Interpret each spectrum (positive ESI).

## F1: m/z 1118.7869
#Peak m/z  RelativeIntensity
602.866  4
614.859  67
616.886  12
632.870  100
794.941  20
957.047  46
Composition C60H112NO17+; not identified further. This scan alone may not settle the call. Some main peaks are unassigned, so the spectrum may be mixed. It comes off at 3730 s.

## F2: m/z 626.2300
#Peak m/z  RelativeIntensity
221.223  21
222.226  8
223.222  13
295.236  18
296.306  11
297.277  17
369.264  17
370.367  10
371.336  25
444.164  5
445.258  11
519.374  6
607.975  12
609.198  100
Likely siloxane background ion. This scan alone may not settle the call. It comes off at 3730 s.

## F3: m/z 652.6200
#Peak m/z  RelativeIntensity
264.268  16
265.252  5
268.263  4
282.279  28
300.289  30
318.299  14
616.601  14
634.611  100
A weak lead: Cer 41:1;O3, C41H81NO4, [M+H]+. It comes off at 3730 s.
Peaks:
- 264.268 C18H34N+
- 265.252 C18H33O+
- 268.263 C17H34NO+
- 282.279 C18H36NO+
- 300.289 C18H38NO2+
- 318.299 C18H40NO3+
- 616.601 C41H78NO2+ (loss of 2 H2O)
- 634.611 C41H80NO3+ (loss of H2O)

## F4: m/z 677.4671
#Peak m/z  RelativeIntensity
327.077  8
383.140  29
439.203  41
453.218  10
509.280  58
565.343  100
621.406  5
Best ion formula, uncertain: C43H66O4P+. It comes off at 3731 s.
Peaks:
- 327.077 C18H16O4P+
- 383.140 C22H24O4P+
- 439.203 C26H32O4P+
- 453.218 C27H34O4P+
- 509.280 C31H42O4P+
- 565.343 C35H50O4P+
- 621.406 C39H58O4P+ (loss of C4H8)

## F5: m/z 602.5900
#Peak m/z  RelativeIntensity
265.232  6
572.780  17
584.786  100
Likely inorganic or metal-containing ion. It comes off at 3733 s.

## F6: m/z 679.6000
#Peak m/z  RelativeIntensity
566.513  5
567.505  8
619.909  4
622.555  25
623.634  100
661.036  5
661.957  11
Likely inorganic or metal-containing ion. It comes off at 3733 s.

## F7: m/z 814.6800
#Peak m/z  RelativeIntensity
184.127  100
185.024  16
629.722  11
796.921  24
Best ion formula, uncertain: C46H93N3O6P+. This scan alone may not settle the call. Some main peaks are unassigned, so the spectrum may be mixed. It comes off at 3735 s.

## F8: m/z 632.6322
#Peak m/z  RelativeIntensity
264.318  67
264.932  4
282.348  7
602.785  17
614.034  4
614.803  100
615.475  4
Composition C42H82NO2+; not identified further. This scan alone may not settle the call. Some main peaks are unassigned, so the spectrum may be mixed. It comes off at 3737 s.

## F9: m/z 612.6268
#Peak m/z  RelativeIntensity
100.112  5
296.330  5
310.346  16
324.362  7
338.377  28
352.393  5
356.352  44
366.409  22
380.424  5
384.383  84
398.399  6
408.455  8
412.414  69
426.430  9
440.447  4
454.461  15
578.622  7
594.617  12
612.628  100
Best ion formula, uncertain: C39H82NO3+. It comes off at 3737 s.
Peaks:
- 100.112 C6H14N+
- 296.330 C20H42N+
- 310.346 C21H44N+
- 324.362 C22H46N+
- 338.377 C23H48N+
- 352.393 C24H50N+
- 356.352 C22H46NO2+
- 366.409 C25H52N+
- 380.424 C26H54N+
- 384.383 C24H50NO2+
- 398.399 C25H52NO2+
- 408.455 C28H58N+
- 412.414 C26H54NO2+
- 426.430 C27H56NO2+
- 440.447 C28H58NO2+
- 454.461 C29H60NO2+
- 594.617 C39H80NO2+ (loss of H2O)
- 612.628 C39H82NO3+ (precursor)

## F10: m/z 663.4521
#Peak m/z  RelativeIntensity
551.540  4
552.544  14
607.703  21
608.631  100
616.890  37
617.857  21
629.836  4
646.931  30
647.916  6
Composition C42H64O4P+; not identified further. This scan alone may not settle the call. Some main peaks are unassigned, so the spectrum may be mixed. It comes off at 3742 s.

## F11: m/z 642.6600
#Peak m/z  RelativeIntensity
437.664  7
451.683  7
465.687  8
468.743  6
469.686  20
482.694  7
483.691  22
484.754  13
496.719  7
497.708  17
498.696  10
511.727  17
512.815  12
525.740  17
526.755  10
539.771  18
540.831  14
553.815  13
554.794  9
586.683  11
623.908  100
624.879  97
Likely inorganic or metal-containing ion. It comes off at 3745 s.

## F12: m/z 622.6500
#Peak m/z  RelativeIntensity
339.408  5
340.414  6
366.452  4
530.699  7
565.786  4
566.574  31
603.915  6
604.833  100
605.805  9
Likely inorganic or metal-containing ion. This scan alone may not settle the call. It comes off at 3745 s.

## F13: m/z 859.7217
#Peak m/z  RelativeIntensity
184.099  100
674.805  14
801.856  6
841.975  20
Probably SM 44:1;O3, C49H99N2O7P, as [M+H]+. This scan alone may not settle the call. It comes off at 3746 s.
Peaks:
- 184.099 C12H12N2+•

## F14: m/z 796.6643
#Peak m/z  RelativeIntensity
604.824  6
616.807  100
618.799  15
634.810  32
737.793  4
Composition C47H90NO8+; not identified further. This scan alone may not settle the call. Some main peaks are unassigned, so the spectrum may be mixed. It comes off at 3746 s.

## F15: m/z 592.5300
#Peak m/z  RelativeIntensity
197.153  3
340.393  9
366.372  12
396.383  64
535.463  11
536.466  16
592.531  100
Best ion formula, uncertain: C37H70NO4+. It comes off at 3748 s.
Peaks:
- 197.153 C12H21O2+
- 340.393 C23H50N+
- 366.372 C24H48NO+
- 396.383 C25H50NO2+
- 536.466 C33H62NO4+ (loss of C4H8)
- 592.531 C37H70NO4+ (precursor)

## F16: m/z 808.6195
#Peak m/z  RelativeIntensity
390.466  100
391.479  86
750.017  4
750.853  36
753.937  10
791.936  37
Best ion formula, uncertain: C47H87NO7P+. This scan alone may not settle the call. Some main peaks are unassigned, so the spectrum may be mixed. It comes off at 3749 s.

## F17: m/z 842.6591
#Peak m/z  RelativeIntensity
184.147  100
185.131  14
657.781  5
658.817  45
Best ion formula, uncertain: C48H93NO8P+. It comes off at 3751 s.

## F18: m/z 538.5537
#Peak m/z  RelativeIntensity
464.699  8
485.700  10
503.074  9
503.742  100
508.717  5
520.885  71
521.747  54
Likely inorganic or metal-containing ion. It comes off at 3751 s.

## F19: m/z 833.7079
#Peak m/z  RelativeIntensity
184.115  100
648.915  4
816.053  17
Best ion formula, uncertain: C47H98N2O7P+. This scan alone may not settle the call. Some main peaks are unassigned, so the spectrum may be mixed. It comes off at 3751 s.

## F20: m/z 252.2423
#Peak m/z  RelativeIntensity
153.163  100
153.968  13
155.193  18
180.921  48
Likely formula C15H29N3 ([M+H]+, ion C15H30N3+). This scan alone may not settle the call. It comes off at 3752 s.
Peaks:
- 153.163 C11H21+ (loss of C4H9N3)

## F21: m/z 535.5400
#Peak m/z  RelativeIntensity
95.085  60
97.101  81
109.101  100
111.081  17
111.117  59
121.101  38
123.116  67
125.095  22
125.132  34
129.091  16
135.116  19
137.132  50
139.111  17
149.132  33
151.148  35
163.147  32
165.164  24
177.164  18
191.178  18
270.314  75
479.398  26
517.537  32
Low-mass fragments fit 165.164 C12H21+, 163.147 C12H19+, 151.148 C11H19+, 149.132 C11H17+, 137.132 C10H17+, 135.116 C10H15+, 125.132 C9H17+, 123.116 C9H15+, 121.101 C9H13+, 111.117 C8H15+, 111.081 C7H11O+, 109.101 C8H13+, 97.101 C7H13+, 95.085 C7H11+. It comes off at 3752 s.

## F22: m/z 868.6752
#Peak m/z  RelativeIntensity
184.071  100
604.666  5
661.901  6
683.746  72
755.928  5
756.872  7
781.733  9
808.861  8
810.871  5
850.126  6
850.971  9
Best ion formula, uncertain: C50H95NO8P+. It comes off at 3754 s.

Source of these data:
Source: Homo sapiens
Acquired on: LTQ Orbitrap Velos
Material: primary human airway epithelial cells
Method: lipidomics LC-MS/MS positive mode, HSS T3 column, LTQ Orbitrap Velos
Treatment: mock infection
Time: 12 h
Study: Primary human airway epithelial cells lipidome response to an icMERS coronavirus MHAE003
